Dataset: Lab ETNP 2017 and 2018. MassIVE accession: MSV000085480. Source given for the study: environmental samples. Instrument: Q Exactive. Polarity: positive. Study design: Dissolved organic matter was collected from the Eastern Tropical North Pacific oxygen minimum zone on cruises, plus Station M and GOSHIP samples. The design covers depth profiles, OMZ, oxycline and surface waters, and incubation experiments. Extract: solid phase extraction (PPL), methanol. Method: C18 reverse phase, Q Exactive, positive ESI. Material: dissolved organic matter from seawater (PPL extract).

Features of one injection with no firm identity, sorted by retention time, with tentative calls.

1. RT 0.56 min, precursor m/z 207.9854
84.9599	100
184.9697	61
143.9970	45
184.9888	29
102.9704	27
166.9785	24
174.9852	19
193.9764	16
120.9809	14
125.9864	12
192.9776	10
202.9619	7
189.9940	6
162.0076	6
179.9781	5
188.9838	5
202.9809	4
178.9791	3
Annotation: Likely inorganic or metal-containing ion. (p = 0.80)

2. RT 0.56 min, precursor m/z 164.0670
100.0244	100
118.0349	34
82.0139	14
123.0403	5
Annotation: Likely magnesium adduct ion: MgC6H10N3O+. (p = 0.56)

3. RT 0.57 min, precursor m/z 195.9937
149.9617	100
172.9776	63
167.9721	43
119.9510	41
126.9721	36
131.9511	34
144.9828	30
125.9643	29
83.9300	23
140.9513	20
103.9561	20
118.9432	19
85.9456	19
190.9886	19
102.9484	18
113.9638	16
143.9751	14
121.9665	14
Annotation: Likely inorganic or metal-containing ion. (p = 0.80)

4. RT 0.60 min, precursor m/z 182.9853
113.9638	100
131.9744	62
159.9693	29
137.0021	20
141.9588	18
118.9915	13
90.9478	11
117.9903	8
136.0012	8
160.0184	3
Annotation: Likely inorganic or metal-containing ion. (p = 0.80)

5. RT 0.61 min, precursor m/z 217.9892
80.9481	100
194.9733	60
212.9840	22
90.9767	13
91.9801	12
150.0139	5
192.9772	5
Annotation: Likely inorganic or metal-containing ion. (p = 0.80)

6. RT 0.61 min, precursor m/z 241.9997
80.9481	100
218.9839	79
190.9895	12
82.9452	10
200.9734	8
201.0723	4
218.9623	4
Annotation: Likely inorganic or metal-containing ion. (p = 0.80)

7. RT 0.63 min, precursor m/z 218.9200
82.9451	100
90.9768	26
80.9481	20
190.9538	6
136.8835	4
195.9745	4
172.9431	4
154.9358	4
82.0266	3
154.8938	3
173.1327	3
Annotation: Likely inorganic or metal-containing ion. This scan alone may not settle the call. (p = 0.78)

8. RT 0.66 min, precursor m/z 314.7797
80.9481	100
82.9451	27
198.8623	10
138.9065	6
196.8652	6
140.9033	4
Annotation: Likely inorganic or metal-containing ion. (p = 0.80)

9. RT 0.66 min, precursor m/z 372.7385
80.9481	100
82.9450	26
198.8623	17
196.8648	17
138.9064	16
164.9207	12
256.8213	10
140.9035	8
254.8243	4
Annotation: Likely inorganic or metal-containing ion. (p = 0.80)

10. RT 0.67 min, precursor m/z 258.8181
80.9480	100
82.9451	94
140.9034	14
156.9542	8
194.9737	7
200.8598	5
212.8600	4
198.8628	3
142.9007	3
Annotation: Likely inorganic or metal-containing ion. (p = 0.80)

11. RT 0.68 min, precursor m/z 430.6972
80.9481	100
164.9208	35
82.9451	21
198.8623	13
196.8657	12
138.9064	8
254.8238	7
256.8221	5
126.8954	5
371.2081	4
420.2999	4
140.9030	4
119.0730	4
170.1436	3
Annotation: Likely inorganic or metal-containing ion. (p = 0.80)

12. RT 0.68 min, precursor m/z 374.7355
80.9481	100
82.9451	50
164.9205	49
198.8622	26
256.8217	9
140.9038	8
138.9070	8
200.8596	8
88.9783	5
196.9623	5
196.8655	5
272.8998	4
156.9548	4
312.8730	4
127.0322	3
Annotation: Likely inorganic or metal-containing ion. (p = 0.80)

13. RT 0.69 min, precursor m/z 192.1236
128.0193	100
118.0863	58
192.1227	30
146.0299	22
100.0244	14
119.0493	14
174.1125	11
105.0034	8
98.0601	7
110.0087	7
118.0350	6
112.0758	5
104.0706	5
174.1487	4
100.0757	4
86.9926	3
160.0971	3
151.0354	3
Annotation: Ion formula probably C8H18NO4+. Some main peaks are unassigned, so the spectrum may be mixed.

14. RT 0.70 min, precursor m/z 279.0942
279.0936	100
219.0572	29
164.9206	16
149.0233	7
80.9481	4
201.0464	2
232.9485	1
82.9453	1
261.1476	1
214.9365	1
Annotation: Composition C18H16OP+; not identified further.

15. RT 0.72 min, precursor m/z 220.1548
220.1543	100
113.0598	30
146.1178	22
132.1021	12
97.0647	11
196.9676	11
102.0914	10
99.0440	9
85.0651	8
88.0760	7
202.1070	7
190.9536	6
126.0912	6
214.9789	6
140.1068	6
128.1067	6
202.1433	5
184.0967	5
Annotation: Ion C10H22NO4+, likely [M+H]+ of C10H21NO4; structure open. (p = 0.87).
Peak formulas, by exact mass: 220.1543 C10H22NO4+ precursor; 202.1433 C10H20NO3+ loss of H2O; 146.1178 C7H16NO2+ loss of C3H6O2; 140.1068 C8H14NO+ loss of C2H8O3; 132.1021 C6H14NO2+ loss of C4H8O2; 128.1067 C7H14NO+ loss of C3H8O3; 126.0912 C7H12NO+ loss of C3H10O3; 113.0598 C6H9O2+ loss of C4H13NO2; 102.0914 C5H12NO+ loss of C5H10O3; 99.0440 C5H7O2+ loss of C5H15NO2; 97.0647 C6H9O+ loss of C4H13NO3; 88.0760 C4H10NO+ loss of C6H12O3; 85.0651 C5H9O+ loss of C5H13NO3

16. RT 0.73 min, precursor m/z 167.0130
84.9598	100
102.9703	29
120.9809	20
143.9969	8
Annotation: Likely inorganic or metal-containing ion. (p = 0.80)

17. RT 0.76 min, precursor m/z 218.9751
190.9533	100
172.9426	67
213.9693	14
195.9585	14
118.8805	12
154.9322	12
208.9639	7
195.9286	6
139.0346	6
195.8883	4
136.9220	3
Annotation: Likely inorganic or metal-containing ion. (p = 0.80)

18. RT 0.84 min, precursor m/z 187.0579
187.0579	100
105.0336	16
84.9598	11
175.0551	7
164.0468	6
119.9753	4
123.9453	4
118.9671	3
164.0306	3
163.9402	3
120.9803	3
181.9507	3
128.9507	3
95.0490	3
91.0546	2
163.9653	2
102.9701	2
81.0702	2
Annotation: Ion formula probably C6H12NaO5+. This scan alone may not settle the call.

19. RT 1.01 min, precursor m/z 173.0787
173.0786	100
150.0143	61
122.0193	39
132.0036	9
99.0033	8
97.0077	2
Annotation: Ion formula probably C6H14NaO4+. This scan alone may not settle the call. Some main peaks are unassigned, so the spectrum may be mixed.

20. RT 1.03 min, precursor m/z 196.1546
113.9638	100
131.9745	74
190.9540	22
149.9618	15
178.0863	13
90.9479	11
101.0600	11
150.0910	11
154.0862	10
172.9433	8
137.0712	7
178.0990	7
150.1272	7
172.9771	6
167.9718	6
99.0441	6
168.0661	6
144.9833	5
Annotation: Likely inorganic or metal-containing ion. This scan alone may not settle the call. (p = 0.78)

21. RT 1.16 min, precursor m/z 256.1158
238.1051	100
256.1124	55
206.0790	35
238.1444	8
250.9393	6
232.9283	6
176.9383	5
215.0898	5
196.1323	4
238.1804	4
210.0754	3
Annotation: Formula candidates: C10H19NNaO5+ (score 0.44, explains 49%). Precursor loses H2O to 238.1051.

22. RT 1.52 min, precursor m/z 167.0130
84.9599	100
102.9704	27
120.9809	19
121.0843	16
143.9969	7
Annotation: Likely inorganic or metal-containing ion. (p = 0.80)

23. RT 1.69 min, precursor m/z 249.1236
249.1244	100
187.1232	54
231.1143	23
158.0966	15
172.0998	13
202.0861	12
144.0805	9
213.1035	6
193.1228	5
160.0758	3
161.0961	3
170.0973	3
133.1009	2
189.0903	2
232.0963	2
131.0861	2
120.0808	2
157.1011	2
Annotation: Ion C13H17N2O3+, likely [M+H]+ of C13H16N2O3; structure open. (p = 0.88).
Peak formulas, by exact mass: 249.1244 C13H17N2O3+ precursor; 202.0861 C12H12NO2+ loss of CH5NO; 193.1228 C12H17O2+ loss of CN2O; 189.0903 C12H13O2+ loss of CH4N2O; 187.1232 C12H15N2+ loss of CH2O3; 172.0998 C11H12N2+•; 170.0973 C12H12N+ loss of CH5NO3; 161.0961 C11H13O+ loss of C2H4N2O2; 160.0758 C10H10NO+ loss of C3H7NO2; 158.0966 C11H12N+ loss of C2H5NO3; 144.0805 C10H10N+ loss of C3H7NO3; 133.1009 C10H13+ loss of C3H4N2O3

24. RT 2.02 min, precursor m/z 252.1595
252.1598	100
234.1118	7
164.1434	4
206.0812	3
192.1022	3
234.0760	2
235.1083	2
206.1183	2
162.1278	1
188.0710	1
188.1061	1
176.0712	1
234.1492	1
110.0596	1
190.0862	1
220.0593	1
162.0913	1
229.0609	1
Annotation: Ion formula probably C14H22NO3+.

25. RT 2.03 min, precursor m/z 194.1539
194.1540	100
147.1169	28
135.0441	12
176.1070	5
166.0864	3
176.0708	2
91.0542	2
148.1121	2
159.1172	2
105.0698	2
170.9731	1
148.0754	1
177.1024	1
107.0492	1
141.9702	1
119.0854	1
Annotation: Ion formula probably C12H20NO+. (p = 0.77).
Peak formulas, by exact mass: 194.1540 C12H20NO+ precursor; 159.1172 C12H15+ loss of H2O + NH3; 148.1121 C10H14N+ loss of C2H6O; 147.1169 C11H15+ loss of CH5NO; 105.0698 C8H9+ loss of C4H11NO; 91.0542 C7H7+ loss of C5H13NO
